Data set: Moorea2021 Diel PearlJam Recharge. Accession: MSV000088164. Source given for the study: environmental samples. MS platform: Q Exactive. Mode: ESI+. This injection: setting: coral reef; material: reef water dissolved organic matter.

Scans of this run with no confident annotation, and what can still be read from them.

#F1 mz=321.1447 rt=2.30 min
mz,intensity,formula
321.146,999,precursor
303.135,101,C16H19N2O4+ loss of H2O
303.098,32,
277.156,13,
276.135,17,
275.139,15,C15H19N2O3+ loss of CH2O2
259.146,12,
257.093,14,C14H13N2O3+ loss of C2H8O2
197.096,14,C14H13O+
177.103,12,C10H13N2O+
Which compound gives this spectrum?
Ion formula probably C16H21N2O5+. This scan alone may not settle the call.

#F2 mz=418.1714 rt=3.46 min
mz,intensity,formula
383.136,999,
383.095,444,
365.123,989,C18H21O8+ loss of 2 H2O + NH3
365.086,433,
347.113,579,C18H19O7+ loss of H9NO3
337.128,796,C17H21O7+ loss of CH7NO3
319.118,801,C17H19O6+ loss of CH9NO4
301.107,417,C17H17O5+
133.086,987,C6H13O3+
89.060,902,C4H9O2+
Identity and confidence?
Ion C18H28NO10+, likely [M+NH4]+ of C18H24O10; structure open.

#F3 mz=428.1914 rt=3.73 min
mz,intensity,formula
411.124,498,
393.156,330,
393.114,999,
375.145,501,C20H23O7+ loss of 2 H2O + NH3
375.107,582,
365.123,398,C18H21O8+ loss of C2H9NO
347.113,627,C18H19O7+ loss of C2H11NO2
329.139,297,C19H21O5+ loss of CH9NO4
329.102,426,C18H17O6+ loss of C2H13NO3
301.107,320,C17H17O5+
Which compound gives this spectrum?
Ion C20H30NO9+, likely [M+NH4]+ of C20H26O9; structure open.

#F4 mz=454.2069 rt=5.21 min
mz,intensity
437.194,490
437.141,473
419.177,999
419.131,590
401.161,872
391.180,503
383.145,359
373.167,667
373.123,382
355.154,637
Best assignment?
Composition C22H32NO9+; not identified further. This scan alone may not settle the call.

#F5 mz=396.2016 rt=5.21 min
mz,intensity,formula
379.177,639,
379.139,998,
361.166,955,C20H25O6+ loss of H2O + NH3
361.128,999,
343.155,629,C20H23O5+ loss of 2 H2O + NH3
343.117,366,
333.171,361,C19H25O5+ loss of CH5NO2
333.133,538,C18H21O6+ loss of C2H9NO
315.159,622,C19H23O4+ loss of CH7NO3
315.122,679,C18H19O5+ loss of C2H11NO2
Best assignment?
Ion C20H30NO7+, likely [M+NH4]+ of C20H26O7; structure open.

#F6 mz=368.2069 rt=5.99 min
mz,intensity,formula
351.182,340,C19H27O6+ loss of NH3
351.144,999,
333.171,584,C19H25O5+ loss of H2O + NH3
333.133,542,
315.159,356,C19H23O4+ loss of 2 H2O + NH3
305.139,599,C17H21O5+ loss of C2H9NO
287.164,289,C18H23O3+ loss of CH7NO3
287.128,251,C17H19O4+ loss of C2H11NO2
277.144,262,C16H21O4+ loss of C3H9NO2
259.133,247,C16H19O3+
Annotation?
Ion C19H30NO6+, likely [M+NH4]+ of C19H26O6; structure open.

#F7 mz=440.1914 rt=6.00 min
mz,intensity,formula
423.160,681,
405.193,578,
405.148,999,
387.184,660,
387.137,455,
377.158,778,
359.187,438,
359.149,659,C20H23O6+ loss of CH7NO3
341.173,376,
331.153,395,C19H23O5+
Annotation?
Ion C21H30NO9+, likely [M+NH4]+ of C21H26O9; structure open. This scan alone may not settle the call.

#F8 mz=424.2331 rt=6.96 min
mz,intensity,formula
424.239,84,
407.209,82,
407.165,204,
389.204,142,
389.154,173,
371.186,95,C22H27O5+ loss of 2 H2O + NH3
361.165,122,C20H25O6+ loss of C2H9NO
343.191,119,C21H27O4+ loss of CH7NO3
199.133,136,C11H19O3+
103.075,999,C5H11O2+
What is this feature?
Ion C22H34NO7+, likely [M+NH4]+ of C22H30O7; structure open.

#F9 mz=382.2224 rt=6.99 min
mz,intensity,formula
382.225,320,precursor
365.201,518,
365.157,793,
347.186,999,C20H27O5+ loss of H2O + NH3
347.148,805,
329.174,576,C20H25O4+ loss of 2 H2O + NH3
319.154,478,C18H23O5+ loss of C2H9NO
301.180,421,C19H25O3+ loss of CH7NO3
301.143,448,
215.127,603,C11H19O4+
Identity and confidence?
Ion C20H32NO6+, likely [M+NH4]+ of C20H28O6; structure open.

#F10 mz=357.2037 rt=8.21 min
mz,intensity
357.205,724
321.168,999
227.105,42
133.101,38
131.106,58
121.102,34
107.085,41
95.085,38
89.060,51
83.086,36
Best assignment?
Composition C20H30NaO4+; not identified further. This ion alone may not settle the call. Much of the strong signal is not assigned to this ion.

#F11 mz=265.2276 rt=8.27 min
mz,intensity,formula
247.170,303,
205.158,115,C14H21O+ loss of C2H8N2
205.123,134,
192.138,999,C12H18NO+ loss of C4H11N
173.133,114,C13H17+ loss of C3H12N2O
159.117,154,
145.101,154,C11H13+
119.049,258,C8H7O+
109.101,132,C8H13+
95.085,115,C7H11+
What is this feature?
Ion formula probably C16H29N2O+. The call may need more than this one scan.

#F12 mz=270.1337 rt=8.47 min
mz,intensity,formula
253.180,228,
235.170,277,
217.159,132,
209.154,145,
163.076,124,C10H11O2+
135.080,999,C9H11O+
121.065,264,C8H9O+
105.070,210,C8H9+
103.054,498,C8H7+
85.065,111,C5H9O+
Annotation?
Ion formula probably C13H20NO5+.

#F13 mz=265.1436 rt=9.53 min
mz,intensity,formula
247.170,999,
219.174,353,
145.065,837,C10H9O+
139.112,360,C9H15O+
125.096,708,C8H13O+
121.101,382,C9H13+
107.085,554,C8H11+
97.101,537,C7H13+
83.086,343,C6H11+
81.070,358,C6H9+
Which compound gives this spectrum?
Ion C15H21O4+, likely [M+H]+ of C15H20O4; structure open.
Ranked candidates for C15H20O4 [M+H]+: bis(prop-2-ynyl) nonanedioate, C#CCOC(=O)CCCCCCCC(=O)OCC#C: 0.06; O=C(O)CCCCCCCC(=O)Oc1ccccc1 (in silico): 0.05; something else: 0.89

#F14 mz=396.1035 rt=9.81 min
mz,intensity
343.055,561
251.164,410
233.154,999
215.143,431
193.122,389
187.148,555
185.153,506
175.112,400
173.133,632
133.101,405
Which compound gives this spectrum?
Fragments with one fitting formula: 173.133 C13H17+, 133.101 C10H13+. Ranked ion formulas (unconfirmed): C19H23ClNO4S+ 0.18. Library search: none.

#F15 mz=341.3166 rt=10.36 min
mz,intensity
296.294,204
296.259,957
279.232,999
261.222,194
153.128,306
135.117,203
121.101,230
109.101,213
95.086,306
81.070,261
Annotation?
Mass differences fit CH3NO to 296.294, C2H7N to 296.259. Fragments with one fitting formula: 153.128 C10H17O+, 135.117 C10H15+, 121.101 C9H13+, 109.101 C8H13+, 95.086 C7H11+, 81.070 C6H9+. Ranked ion formulas (unconfirmed): C20H41N2O2+ 0.41. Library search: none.

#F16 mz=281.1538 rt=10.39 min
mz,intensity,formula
281.154,999,precursor
263.143,988,C19H19O+ loss of H2O
249.185,463,
235.148,392,C18H19+ loss of CH2O2
231.211,224,
175.076,874,C11H11O2+
109.101,216,C8H13+
105.034,424,C7H5O+
95.086,301,C7H11+
81.070,225,C6H9+
Which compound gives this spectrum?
Ion C19H21O2+, likely [M+H]+ of C19H20O2; structure open.

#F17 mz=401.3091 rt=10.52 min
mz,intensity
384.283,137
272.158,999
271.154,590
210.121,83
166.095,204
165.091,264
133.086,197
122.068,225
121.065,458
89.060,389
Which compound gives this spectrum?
Ion C22H42NO5+, likely [M+NH4]+ of C22H38O5; structure open. What was isolated is the M+1 isotope of that ion.

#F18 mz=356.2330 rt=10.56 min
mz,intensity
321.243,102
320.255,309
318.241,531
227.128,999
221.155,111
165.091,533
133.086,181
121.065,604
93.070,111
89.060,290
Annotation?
Mass differences fit HCl to 320.255. Fragments with one fitting formula: 165.091 C10H13O2+, 133.086 C6H13O3+, 121.065 C8H9O+, 93.070 C7H9+, 89.060 C4H9O2+. Often a marker: 133.086 (polyethylene glycol unit), 89.060 (polyethylene glycol unit); isomers are possible. No confident formula. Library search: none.

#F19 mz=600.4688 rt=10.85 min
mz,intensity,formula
415.254,239,C18H39O10+
371.228,30,
327.202,25,
221.139,32,
177.112,190,C8H17O4+
133.086,730,C6H13O3+
131.070,21,
89.060,999,C4H9O2+
87.044,62,C4H7O2+
Annotation?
[M+NH4]+ of C30H62O10; probably Polidocanol, CCCCCCCCCCCCOCCOCCOCCOCCOCCOCCOCCOCCOCCO or a near isomer. Class: Organooxygen compounds.
Ranked candidates for C30H62O10 [M+NH4]+: Polidocanol, CCCCCCCCCCCCOCCOCCOCCOCCOCCOCCOCCOCCOCCO: 0.86; something else: 0.14

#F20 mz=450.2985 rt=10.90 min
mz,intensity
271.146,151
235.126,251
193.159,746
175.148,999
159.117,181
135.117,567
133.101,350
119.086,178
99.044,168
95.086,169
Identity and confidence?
Fragments with one fitting formula: 159.117 C12H15+, 135.117 C10H15+, 133.101 C10H13+, 119.086 C9H11+, 99.044 C5H7O2+, 95.086 C7H11+. Ranked ion formulas (unconfirmed): C22H45NO6P+ 0.41. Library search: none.

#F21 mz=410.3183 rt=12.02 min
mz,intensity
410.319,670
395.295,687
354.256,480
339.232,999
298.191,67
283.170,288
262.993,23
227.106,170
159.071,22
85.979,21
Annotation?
Mass differences fit C4H8 to 354.256. Ranked ion formulas (unconfirmed): C24H45NO2P+ 0.11. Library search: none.
